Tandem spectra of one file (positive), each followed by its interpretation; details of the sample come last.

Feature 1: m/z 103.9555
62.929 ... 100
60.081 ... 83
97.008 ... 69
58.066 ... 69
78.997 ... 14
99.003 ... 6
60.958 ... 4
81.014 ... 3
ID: Formula: undetermined. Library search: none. Eluted at 389 s.

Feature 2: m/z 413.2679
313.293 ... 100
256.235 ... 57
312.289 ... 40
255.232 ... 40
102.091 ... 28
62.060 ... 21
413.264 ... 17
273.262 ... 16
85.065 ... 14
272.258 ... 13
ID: Fragments with one fitting formula: 102.091 C5H12NO+, 85.065 C5H9O+, 62.060 C2H8NO+. Formula: undetermined. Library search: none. Eluted at 389 s.

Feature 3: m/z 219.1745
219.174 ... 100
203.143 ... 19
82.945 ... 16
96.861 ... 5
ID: Ion formula C15H23O+; adduct and structure open. Eluted at 390 s.

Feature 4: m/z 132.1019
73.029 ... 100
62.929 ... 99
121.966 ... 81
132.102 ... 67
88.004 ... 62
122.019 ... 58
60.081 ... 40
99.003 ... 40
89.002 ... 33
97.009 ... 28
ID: Ion formula C6H14NO2+; adduct and structure open. Much of the strong signal is not assigned to this ion. Eluted at 394 s.

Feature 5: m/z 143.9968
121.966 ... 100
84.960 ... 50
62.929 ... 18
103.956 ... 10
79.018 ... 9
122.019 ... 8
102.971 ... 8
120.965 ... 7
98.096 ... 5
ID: Reads as inorganic or metal-containing ion. This scan alone may not settle the call. Eluted at 395 s.

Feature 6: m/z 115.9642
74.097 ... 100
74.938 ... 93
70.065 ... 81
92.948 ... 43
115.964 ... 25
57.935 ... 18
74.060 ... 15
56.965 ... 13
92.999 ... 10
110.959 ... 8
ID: Reads as inorganic or metal-containing ion. This scan alone may not settle the call. Eluted at 400 s.

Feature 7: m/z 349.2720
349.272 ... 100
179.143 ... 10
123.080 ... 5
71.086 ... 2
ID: C20H38NaO3+; most likely C20H38O3 as [M+Na]+. No structure assigned. Another ion of the same compound would help confirm this. Eluted at 401 s.
Annotated peaks: m/z 71.086 C5H11+ | m/z 123.080 C8H11O+ | m/z 179.143 C12H19O+ | m/z 349.272 precursor

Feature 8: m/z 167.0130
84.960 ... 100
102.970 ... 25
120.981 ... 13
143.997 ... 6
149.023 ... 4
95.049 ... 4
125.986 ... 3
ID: Reads as inorganic or metal-containing ion. Eluted at 401 s.

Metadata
Mass spectrometer: Q Exactive
Method: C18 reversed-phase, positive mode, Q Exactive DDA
Run type: blank
Project: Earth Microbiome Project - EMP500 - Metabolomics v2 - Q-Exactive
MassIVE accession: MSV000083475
